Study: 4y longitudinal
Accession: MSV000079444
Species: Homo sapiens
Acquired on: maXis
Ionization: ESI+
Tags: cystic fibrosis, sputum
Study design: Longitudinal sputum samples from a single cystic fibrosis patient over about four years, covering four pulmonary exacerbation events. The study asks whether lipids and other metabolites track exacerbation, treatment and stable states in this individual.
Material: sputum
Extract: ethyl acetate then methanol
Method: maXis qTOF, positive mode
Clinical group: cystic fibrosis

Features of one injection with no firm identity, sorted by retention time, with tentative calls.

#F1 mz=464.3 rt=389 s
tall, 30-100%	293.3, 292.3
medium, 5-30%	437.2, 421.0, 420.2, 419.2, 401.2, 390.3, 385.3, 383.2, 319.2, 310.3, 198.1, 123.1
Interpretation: Ion formula probably C23H47NO6P+. This scan alone may not settle the call.

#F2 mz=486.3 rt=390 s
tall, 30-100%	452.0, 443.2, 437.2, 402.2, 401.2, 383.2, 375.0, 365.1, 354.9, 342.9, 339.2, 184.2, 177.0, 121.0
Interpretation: Ion formula probably C23H46NNaO6P+. Another ion of the same compound would help confirm this.

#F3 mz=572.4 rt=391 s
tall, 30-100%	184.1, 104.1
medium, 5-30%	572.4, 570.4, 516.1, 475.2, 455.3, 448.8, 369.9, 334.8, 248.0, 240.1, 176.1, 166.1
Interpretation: [M+H]+ of LPC 22:4, C30H54NO7P. This scan alone may not settle the call.

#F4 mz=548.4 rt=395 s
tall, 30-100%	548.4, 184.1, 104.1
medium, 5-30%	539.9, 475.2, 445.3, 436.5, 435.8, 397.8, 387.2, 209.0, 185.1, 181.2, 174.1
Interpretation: Ion formula C28H55NO7P+; adduct and structure open. This scan alone may not settle the call.

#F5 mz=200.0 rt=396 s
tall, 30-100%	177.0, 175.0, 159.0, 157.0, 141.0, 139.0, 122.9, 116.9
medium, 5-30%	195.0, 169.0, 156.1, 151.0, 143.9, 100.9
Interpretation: Likely inorganic or metal-containing ion.

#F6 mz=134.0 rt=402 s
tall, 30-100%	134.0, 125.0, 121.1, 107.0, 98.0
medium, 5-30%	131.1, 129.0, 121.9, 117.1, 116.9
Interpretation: Likely inorganic or metal-containing ion. This scan alone may not settle the call.

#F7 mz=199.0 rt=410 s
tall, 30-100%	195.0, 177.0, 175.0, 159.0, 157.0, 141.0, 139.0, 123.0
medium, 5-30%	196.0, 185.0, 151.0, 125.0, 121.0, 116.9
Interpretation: Likely inorganic or metal-containing ion.

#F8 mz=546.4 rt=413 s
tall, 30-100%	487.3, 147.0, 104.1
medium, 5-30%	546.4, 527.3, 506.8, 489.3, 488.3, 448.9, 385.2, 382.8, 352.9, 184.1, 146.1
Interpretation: Ion formula probably C26H54NNaO7P+.

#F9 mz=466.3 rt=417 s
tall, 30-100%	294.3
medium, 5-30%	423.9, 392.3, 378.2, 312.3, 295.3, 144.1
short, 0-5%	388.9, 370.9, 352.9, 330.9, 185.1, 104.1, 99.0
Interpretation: Ion formula probably C23H49NO6P+.

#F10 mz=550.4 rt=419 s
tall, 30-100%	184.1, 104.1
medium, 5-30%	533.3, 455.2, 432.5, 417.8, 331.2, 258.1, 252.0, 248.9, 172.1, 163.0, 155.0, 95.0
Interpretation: Ion formula probably C28H57NO7P+.

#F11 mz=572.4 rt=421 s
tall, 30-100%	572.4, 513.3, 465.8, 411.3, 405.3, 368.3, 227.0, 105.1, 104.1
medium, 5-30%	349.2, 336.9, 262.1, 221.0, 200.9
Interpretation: Ion formula probably C28H56NNaO7P+. Another ion of the same compound would help confirm this.

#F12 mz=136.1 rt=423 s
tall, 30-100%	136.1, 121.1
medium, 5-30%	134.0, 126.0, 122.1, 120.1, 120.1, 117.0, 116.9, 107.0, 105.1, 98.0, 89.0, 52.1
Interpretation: Ion formula probably C9H14N+.

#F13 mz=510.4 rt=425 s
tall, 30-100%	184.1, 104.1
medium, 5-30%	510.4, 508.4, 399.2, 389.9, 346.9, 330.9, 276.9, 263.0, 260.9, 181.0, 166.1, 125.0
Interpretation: A weak lead: LPC O-18:0, C26H56NO6P, [M+H]+.

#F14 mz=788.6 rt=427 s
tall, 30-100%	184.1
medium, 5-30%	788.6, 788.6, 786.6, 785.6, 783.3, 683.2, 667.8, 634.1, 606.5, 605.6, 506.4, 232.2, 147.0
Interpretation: Likely formula C44H86NO8P ([M+H]+, ion C44H87NO8P+). Likely class: Glycerophospholipids.

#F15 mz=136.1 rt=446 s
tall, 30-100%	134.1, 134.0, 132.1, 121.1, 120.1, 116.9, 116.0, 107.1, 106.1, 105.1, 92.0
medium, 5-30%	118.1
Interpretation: Ion formula C9H14N+; adduct and structure open. This scan alone may not settle the call.

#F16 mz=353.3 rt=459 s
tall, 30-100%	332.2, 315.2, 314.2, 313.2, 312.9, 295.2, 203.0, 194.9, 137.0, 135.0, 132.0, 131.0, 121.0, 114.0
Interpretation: Ion formula probably C19H38NaO4+. Another ion of the same compound would help confirm this.

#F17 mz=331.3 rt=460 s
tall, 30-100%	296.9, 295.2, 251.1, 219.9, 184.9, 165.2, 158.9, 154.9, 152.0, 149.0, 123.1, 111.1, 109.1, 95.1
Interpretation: Ion formula probably C19H39O4+. This scan alone may not settle the call.

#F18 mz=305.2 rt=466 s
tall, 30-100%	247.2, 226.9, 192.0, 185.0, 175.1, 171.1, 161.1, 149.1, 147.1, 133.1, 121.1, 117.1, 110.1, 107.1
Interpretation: Peaks explained: 133.1 C10H13+, 117.1 C9H9+. Ion formula probably C20H33O2+.

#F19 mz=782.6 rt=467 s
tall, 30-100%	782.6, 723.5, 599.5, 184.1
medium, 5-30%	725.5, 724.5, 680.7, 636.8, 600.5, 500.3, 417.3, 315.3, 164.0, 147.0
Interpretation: Peaks explained: 725.5 C41H74O8P+, 417.3 C27H45O3+, 184.1 C5H15NO4P+. Ion formula probably C44H81NO8P+.

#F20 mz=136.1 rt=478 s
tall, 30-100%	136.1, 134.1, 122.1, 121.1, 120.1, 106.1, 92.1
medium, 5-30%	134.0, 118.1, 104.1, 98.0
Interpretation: Ion formula probably C9H14N+. This scan alone may not settle the call.

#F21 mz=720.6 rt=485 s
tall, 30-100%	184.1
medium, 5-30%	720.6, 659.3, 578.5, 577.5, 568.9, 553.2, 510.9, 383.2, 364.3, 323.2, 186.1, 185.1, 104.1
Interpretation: Likely formula C40H82NO7P ([M+H]+, ion C40H83NO7P+). Likely class: Glycerophospholipids.

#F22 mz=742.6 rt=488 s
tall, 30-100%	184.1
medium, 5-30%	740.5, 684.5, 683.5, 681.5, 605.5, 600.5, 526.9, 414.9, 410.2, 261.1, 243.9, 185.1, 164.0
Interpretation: Ion formula probably C40H82NNaO7P+. Another ion of the same compound would help confirm this.

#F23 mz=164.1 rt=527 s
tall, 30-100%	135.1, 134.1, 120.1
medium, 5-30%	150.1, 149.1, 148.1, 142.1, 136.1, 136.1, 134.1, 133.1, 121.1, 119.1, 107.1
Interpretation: Main product ions: 134.1 C9H12N+, 120.1 C8H10N+. Likely formula C11H17N ([M+H]+, ion C11H18N+).

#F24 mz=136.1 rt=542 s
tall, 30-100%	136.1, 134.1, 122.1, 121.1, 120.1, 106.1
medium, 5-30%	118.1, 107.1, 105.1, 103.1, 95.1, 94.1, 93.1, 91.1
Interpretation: Ion formula C9H14N+; adduct and structure open. Likely class: Pyridines and derivatives. This scan alone may not settle the call.

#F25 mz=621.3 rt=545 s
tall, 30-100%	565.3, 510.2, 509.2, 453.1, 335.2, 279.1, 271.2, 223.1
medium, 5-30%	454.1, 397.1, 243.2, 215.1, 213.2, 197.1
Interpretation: Peaks explained: 397.1 C17H19O7P2+, 279.1 C22H15+, 271.2 C19H27O+, 223.1 C11H12O3P+, 215.1 C15H19O+. Likely formula C33H50O7P2 ([M+H]+, ion C33H51O7P2+).

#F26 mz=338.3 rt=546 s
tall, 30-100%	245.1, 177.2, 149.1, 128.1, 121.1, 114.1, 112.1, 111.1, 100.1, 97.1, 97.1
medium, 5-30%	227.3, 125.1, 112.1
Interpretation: Assigned ions: 149.1 C11H17+, 128.1 C7H14NO+, 121.1 C9H13+. A weak lead: FA 22:1 amide, C22H43NO, [M+H]+.

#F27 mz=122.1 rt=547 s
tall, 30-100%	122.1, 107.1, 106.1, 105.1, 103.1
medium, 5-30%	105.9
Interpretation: Likely formula C8H11N ([M+H]+, ion C8H12N+).

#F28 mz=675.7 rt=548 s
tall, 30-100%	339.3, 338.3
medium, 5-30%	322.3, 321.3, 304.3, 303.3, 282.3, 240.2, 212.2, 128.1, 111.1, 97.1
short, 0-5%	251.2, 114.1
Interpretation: Ion formula C44H87N2O2+; adduct and structure open.

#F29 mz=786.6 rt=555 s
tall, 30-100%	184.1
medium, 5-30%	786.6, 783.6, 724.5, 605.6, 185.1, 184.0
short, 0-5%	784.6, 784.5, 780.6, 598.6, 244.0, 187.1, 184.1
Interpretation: Assigned ions: 598.6 C42H80N+, 184.1 C12H10NO+. Ion formula probably C44H85NO8P+. Likely class: Glycerophospholipids.
